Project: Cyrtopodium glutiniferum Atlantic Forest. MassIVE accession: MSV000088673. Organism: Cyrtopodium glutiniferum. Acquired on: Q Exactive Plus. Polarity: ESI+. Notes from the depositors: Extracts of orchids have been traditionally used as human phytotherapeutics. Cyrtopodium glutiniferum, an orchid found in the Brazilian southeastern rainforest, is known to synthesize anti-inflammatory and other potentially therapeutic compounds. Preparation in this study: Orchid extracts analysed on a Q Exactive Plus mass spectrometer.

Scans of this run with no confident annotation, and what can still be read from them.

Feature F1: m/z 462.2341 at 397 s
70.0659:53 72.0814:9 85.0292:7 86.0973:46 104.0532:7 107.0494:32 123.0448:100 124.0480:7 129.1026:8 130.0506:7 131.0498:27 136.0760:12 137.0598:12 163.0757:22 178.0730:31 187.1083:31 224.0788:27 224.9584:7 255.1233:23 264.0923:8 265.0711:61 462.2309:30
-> Small ions: 136.0760 C8H10NO+, 130.0506 C5H8NO3+, 129.1026 C6H13N2O+, 123.0448 C7H7O2+, 107.0494 C7H7O+, 86.0973 C5H12N+, 85.0292 C4H5O2+, 72.0814 C4H10N+, 70.0659 C4H8N+. Possible markers: 86.0973 (leucine or isoleucine immonium), 70.0659 (proline immonium).

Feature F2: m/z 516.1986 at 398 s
108.0814:31[C7H10N+] 130.0657:24[C9H8N+] 136.0762:11[C8H10NO+] 150.0554:36[C8H8NO2+] 152.0711:30[C8H10NO2+] 159.0921:7[C10H11N2+] 163.0870:25[C9H11N2O+] 207.0775:9[C10H11N2O3+] 249.1027:15[C16H13N2O+] 263.1184:18[C17H15N2O+] 275.1185:27[C18H15N2O+] 276.1219:6 281.1293:15[C17H17N2O2+] 292.1451:14[C18H18N3O+] 310.1545:8[C15H22N2O5+•] 314.1243:6[C14H20NO7+] 354.1434:6[C16H22N2O7+•] 387.1407:11[C16H23N2O9+] 443.1827:17[C23H27N2O7+ loss of C2H3NO2] 472.2095:20[C24H30N3O7+ loss of CO2] 473.2135:7 516.1993:100[precursor]
-> C25H30N3O9+; most likely C25H29N3O9 as [M+H]+. No structure assigned.
Chance of each structure for C25H29N3O9 [M+H]+: Cc1ncc(COC2OC(CO)C(O)C(O)C2O)c(C2NC(C(=O)O)Cc3c2[nH]c2ccccc32)c1O (in silico) (0.21); none of these (0.79)

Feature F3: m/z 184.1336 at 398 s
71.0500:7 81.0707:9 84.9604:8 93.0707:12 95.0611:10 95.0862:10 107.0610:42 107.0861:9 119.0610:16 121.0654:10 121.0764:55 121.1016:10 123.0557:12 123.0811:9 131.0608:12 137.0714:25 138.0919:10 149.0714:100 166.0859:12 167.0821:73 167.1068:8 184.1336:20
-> C10H18NO2+; most likely C10H14O2 as [M+NH4]+. No structure assigned. Some main peaks are unassigned, so the spectrum may be mixed.

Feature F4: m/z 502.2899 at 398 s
70.0659:17[C4H8N+] 72.0817:21[C4H10N+] 84.0815:3 86.0972:100[C5H12N+] 87.1005:22 107.0496:10[C7H7O+] 115.0869:3 137.0603:6[C8H9O2+] 148.0607:9[C5H10NO4+] 156.1129:5 158.0925:3 175.1195:6[C6H15N4O2+] 176.1225:3 185.1656:7[C10H21N2O+] 186.1688:9 199.1815:10[C11H23N2O+] 205.0831:3 211.0719:5[C9H11N2O4+] 227.1762:9[C12H23N2O2+] 276.1189:6 298.2136:3 502.2865:15[precursor]
-> C22H40N5O8+; most likely C22H39N5O8 as [M+H]+. No structure assigned. A better scan would help confirm this.

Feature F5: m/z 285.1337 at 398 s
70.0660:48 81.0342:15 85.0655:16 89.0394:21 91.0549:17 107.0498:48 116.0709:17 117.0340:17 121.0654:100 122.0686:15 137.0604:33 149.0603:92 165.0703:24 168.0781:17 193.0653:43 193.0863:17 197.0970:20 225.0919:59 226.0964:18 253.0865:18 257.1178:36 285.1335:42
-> Small ions: 168.0781 C7H10N3O2+, 137.0604 C8H9O2+, 121.0654 C8H9O+, 116.0709 C5H10NO2+, 107.0498 C7H7O+, 91.0549 C7H7+, 89.0394 C7H5+, 85.0655 C5H9O+, 81.0342 C5H5O+. Possible markers: 91.0549 (benzyl or tropylium).

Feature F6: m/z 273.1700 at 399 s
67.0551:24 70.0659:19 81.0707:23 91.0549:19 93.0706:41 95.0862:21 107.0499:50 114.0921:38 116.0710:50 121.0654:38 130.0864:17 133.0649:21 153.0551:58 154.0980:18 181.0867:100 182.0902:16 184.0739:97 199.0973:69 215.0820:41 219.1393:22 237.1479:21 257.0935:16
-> Losses from the precursor: 3 H2O to 219.1393. Small ions: 154.0980 C7H12N3O+, 114.0921 C6H12NO+, 95.0862 C7H11+, 93.0706 C7H9+, 81.0707 C6H9+, 70.0659 C4H8N+. Possible markers: 70.0659 (proline immonium).

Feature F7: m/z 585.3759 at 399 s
58.0660:3 70.0660:8[C4H8N+] 81.0707:9[C6H9+] 84.0816:27[C5H10N+] 85.0656:3 99.0447:3 102.0920:10[C5H12NO+] 107.0498:3 110.0721:9 123.1172:16[C9H15+] 137.0605:3 145.0500:41[C6H9O4+] 162.0780:4 174.1495:3 184.1702:23[C11H22NO+] 202.1080:100[C9H16NO4+] 203.1122:7 228.1240:6[C11H18NO4+] 284.1873:6[C15H26NO4+] 302.1962:6 485.2899:3 585.3779:88[precursor]
-> Best ion formula, uncertain: C30H53N2O9+.

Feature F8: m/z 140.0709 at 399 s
67.0551:30[C5H7+ loss of C2H3NO2] 71.0500:18[C4H7O+ loss of C3H3NO] 81.0343:58[C5H5O+ loss of C2H5NO] 81.0706:36[C6H9+ loss of CHNO2] 94.0659:40[C6H8N+ loss of CH2O2] 95.0500:27[C6H7O+ loss of CH3NO] 95.0863:61 96.0452:10[C5H6NO+ loss of C2H4O] 97.0655:17[C6H9O+ loss of HNCO] 98.0607:9[C5H8NO+ loss of C2H2O] 98.9849:14 99.0448:13[C5H7O2+ loss of C2H3N] 109.0290:9[C6H5O2+ loss of CH5N] 112.0400:10[C5H6NO2+ loss of C2H4] 112.0764:17[C6H10NO+ loss of CO] 113.0605:10[C6H9O2+ loss of HCN] 122.0605:44[C7H8NO+ loss of H2O] 122.0689:32 123.0558:17 123.0811:19 124.0400:12[C6H6NO2+ loss of CH4] 140.0709:100[precursor]
-> Ion formula C7H10NO2+; adduct and structure open.

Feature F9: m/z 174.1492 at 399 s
55.0552:7[C4H7+] 67.0552:3 69.0707:21[C5H9+] 79.0551:4 81.0707:6[C6H9+ loss of C3H11NO2] 83.0500:3 93.0706:10[C7H9+ loss of C2H11NO2] 95.0862:8[C7H11+ loss of C2H9NO2] 97.0657:4[C6H9O+ loss of C3H11NO] 97.1019:10[C7H13+ loss of C2H7NO2] 105.0704:4 119.0861:6 121.1019:8[C9H13+ loss of 2 H2O + NH3] 133.1012:4 139.1122:6[C9H15O+ loss of H2O + NH3] 156.1388:100[C9H18NO+ loss of H2O] 157.1422:18 174.1495:44[precursor]
-> Tentatively 9-aminononanoic acid, NCCCCCCCCC(=O)O (C9H19NO2, [M+H]+).
Chance of each structure for C9H19NO2 [M+H]+: 9-aminononanoic acid, NCCCCCCCCC(=O)O (0.67); none of these (0.33)

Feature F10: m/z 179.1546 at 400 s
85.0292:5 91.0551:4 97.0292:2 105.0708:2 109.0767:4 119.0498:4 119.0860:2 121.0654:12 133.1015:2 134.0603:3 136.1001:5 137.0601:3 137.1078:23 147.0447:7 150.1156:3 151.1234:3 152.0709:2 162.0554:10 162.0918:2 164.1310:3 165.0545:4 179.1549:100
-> C11H19N2+; most likely C11H18N2 as [M+H]+. No structure assigned.

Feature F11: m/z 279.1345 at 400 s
57.0708:2 127.0396:12[C6H7O3+] 136.0763:3 147.0921:100[C9H11N2+] 148.0959:11 149.0239:23[C8H5O3+] 154.0867:7[C8H12NO2+] 178.0869:3 220.0977:2 262.1077:4 279.1353:10[precursor]
-> Tentatively alpha-ribazole, Cc1cc2ncn(C3OC(CO)C(O)C3O)c2cc1C (C14H18N2O4, [M+H]+). Likely class: Nucleoside and nucleotide analogues.
Chance of each structure for C14H18N2O4 [M+H]+: alpha-ribazole, Cc1cc2ncn(C3OC(CO)C(O)C3O)c2cc1C (0.59); none of these (0.41)

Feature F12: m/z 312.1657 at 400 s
55.0552:4[C4H7+] 69.0344:3 70.0659:2 73.0294:2 73.0657:100[C4H9O+] 74.0689:5 85.0293:10[C4H5O2+] 97.0291:3 105.0917:14[C5H13O2+] 107.0497:3 110.0719:13 116.0713:3 127.0397:3 133.0865:58[C6H13O3+] 134.0894:4 150.1282:3 152.0710:3 156.0773:7
-> C12H26NO8+; most likely C12H22O8 as [M+NH4]+. No structure assigned.

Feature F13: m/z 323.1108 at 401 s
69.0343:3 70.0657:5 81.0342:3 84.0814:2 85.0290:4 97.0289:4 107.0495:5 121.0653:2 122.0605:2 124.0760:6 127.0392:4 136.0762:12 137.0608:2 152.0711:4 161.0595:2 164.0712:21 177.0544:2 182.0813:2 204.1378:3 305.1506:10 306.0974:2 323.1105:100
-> Small ions: 152.0711 C8H10NO2+, 137.0608 C8H9O2+, 136.0762 C8H10NO+, 127.0392 C6H7O3+, 124.0760 C7H10NO+, 122.0605 C7H8NO+, 121.0653 C8H9O+, 107.0495 C7H7O+, 97.0289 C5H5O2+, 85.0290 C4H5O2+, 84.0814 C5H10N+, 81.0342 C5H5O+, 70.0657 C4H8N+, 69.0343 C4H5O+. Possible markers: 136.0762 (tyrosine immonium), 70.0657 (proline immonium).

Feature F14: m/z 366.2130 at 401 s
69.0342:11[C4H5O+] 70.0658:12[C4H8N+] 84.0815:66[C5H10N+] 85.0292:28[C4H5O2+] 86.0972:19[C5H12N+] 87.0447:31[C4H7O2+] 91.0549:11[C7H7+] 98.0971:25[C6H12N+] 109.0289:12[C6H5O2+] 117.0704:10[C9H9+] 127.0395:22[C6H7O3+] 130.0868:42[C6H12NO2+] 133.1019:21[C10H13+] 136.0622:32 143.1185:13 147.0921:37 148.0621:19[C5H10NO4+] 161.1289:45 187.0604:16[C8H11O5+] 204.1247:43[C9H18NO4+] 281.1503:100 350.1358:17
-> Best ion formula, uncertain: C16H32NO8+. This ion alone may not settle the call.

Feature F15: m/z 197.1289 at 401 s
70.0660:75[C4H8N+] 80.0502:46[C5H6N+] 91.0549:32[C7H7+] 94.0659:90[C6H8N+] 98.0608:44[C5H8NO+ loss of C5H9NO] 109.0654:65[C7H9O+ loss of C3H8N2O] 110.0605:36[C6H8NO+ loss of C4H9NO] 133.0291:35 133.1015:37 135.1174:33 137.0603:100[C8H9O2+ loss of C2H8N2] 140.0710:93[C7H10NO2+ loss of C3H7N] 151.0395:51 152.0708:99[C8H10NO2+ loss of C2H7N] 152.1072:33[C9H14NO+ loss of CH3NO] 154.1231:42[C9H16NO+ loss of HNCO] 156.0658:41 165.0553:39 179.1049:50 180.0658:60 180.1013:55 197.1299:36[precursor]
-> C10H17N2O2+; most likely C10H16N2O2 as [M+H]+. No structure assigned.
